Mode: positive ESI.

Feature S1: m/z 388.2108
strong (>30%): 388.2107 [C22H30NO5+ precursor] 342.2053 [C21H28NO3+ (CH2O2 lost)] 328.2836 199.1477 [C15H19+ (C7H11NO5 lost)]
medium (5-30%): 370.2003 [C22H28NO4+ (H2O lost)] 343.2086 329.2102 [C21H29O3+ (CHNO2 lost)] 324.1948 [C21H26NO2+ (CH2O2 + H2O lost)] 310.2731 298.1796 [C19H24NO2+ (C3H6O3 lost)] 282.2784 264.2679 180.0651 [C9H10NO3+] 173.1321 [C13H17+] 159.1165 [C12H15+] 152.0702 [C8H10NO2+] 144.0652 [C6H10NO3+] 138.0547 [C7H8NO2+] 126.0547 [C6H8NO2+] 109.1009 [C8H13+] 95.0853 [C7H11+] 88.0391 [C3H6NO2+]
Call: Likely formula C22H29NO5 ([M+H]+, ion C22H30NO5+). Confidence 0.89. Elutes at 5.7 min.

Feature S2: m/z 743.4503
strong (>30%): 399.2130 [C22H32NaO5+] 383.2181 [C22H32NaO4+] 229.1557 [C14H22NaO+]
medium (5-30%): 400.2161 391.0701 384.2214 245.1506 [C14H22NaO2+] 177.0518 [C8H10NaO3+]
Call: Ion formula probably C44H64NaO8+. A better scan would help confirm this. Confidence 0.72. Elutes at 5.7 min.

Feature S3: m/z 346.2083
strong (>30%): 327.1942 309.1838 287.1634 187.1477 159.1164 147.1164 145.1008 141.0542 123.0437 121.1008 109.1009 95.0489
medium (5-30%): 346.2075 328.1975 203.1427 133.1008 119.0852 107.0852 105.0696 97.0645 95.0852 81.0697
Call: Ion formula probably C21H29O4+. The selected precursor is its M+1 isotope peak. Confidence 0.85. Elutes at 5.7 min.

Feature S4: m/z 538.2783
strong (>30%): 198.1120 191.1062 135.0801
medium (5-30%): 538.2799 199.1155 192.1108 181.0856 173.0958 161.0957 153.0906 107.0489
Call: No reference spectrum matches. Formula candidates: C31H40NO7+ (92% of fragment height). Under C31H40NO7+: fragment formulas: 198.1120 C10H16NO3+, 191.1062 C12H15O2+, 181.0856 C10H13O3+, 173.0958 C12H13O+, 161.0957 C11H13O+, 153.0906 C9H13O2+, 135.0801 C9H11O+, 107.0489 C7H7O+. Elutes at 5.7 min.

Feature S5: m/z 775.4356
strong (>30%): 399.2128 [C22H32NaO5+]
medium (5-30%): 400.2162 245.1505 [C14H22NaO2+] 177.0517 [C8H10NaO3+]
Call: Likely formula C22H32O5 ([2M+Na]+, ion C44H64NaO10+). Likely class: Prenol lipids. This ion alone may not settle the call. Confidence 0.81. Elutes at 5.7 min.

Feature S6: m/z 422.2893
strong (>30%): 377.2312 [C22H33O5+ (C2H7N lost)]
medium (5-30%): 378.2351 359.2208 [C22H31O4+ (C2H9NO lost)] 345.2052 [C21H29O4+ (C3H11NO lost)] 341.2099 [C22H29O3+ (C2H11NO2 lost)] 327.1940 [C21H27O3+ (C3H13NO2 lost)] 309.1840 [C21H25O2+ (C3H15NO3 lost)] 299.2001 281.1895 223.1683 [C14H23O2+ (C10H17NO3 lost)] 205.1584 [C14H21O+] 201.0908 [C13H13O2+] 155.0699 [C8H11O3+] 133.1012 [C10H13+] 123.0437 [C7H7O2+] 121.1008 119.0851 [C9H11+] 109.1009 [C8H13+] 107.0854 [C8H11+] 95.0853 [C7H11+] 95.0489 [C6H7O+] 81.0697 [C6H9+]
Call: Likely formula C24H36O5 ([M+NH4]+, ion C24H40NO5+). Confidence 0.88. Elutes at 5.7 min.

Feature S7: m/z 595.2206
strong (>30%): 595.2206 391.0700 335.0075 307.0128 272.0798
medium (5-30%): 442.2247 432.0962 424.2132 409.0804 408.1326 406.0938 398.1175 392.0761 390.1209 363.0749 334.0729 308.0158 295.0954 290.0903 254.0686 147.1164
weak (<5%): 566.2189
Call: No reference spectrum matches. No formula scored well. Fragments with one fitting formula: 147.1164 C11H15+. Elutes at 5.7 min.

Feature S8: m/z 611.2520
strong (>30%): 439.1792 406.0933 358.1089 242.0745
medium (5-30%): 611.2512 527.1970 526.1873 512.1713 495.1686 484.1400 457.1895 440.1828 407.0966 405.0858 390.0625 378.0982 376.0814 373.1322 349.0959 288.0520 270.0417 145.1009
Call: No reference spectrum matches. Formula candidates: C31H39N4O7S+ (100% of fragment height). Fragments with one fitting formula: 145.1009 C11H13+. Elutes at 5.7 min.

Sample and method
Source: Alternaria
Acquired on: Q Exactive
Preparation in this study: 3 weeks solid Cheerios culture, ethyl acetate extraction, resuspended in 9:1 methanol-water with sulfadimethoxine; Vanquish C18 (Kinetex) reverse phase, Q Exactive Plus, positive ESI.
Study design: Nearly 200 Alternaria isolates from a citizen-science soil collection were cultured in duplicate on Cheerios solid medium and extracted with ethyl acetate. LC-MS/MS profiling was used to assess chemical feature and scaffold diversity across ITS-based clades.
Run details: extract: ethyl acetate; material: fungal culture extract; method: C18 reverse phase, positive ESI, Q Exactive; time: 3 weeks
Project: Chemical and Genetic Fungal Diversity
Keywords: LCMS, ALTERNARIA
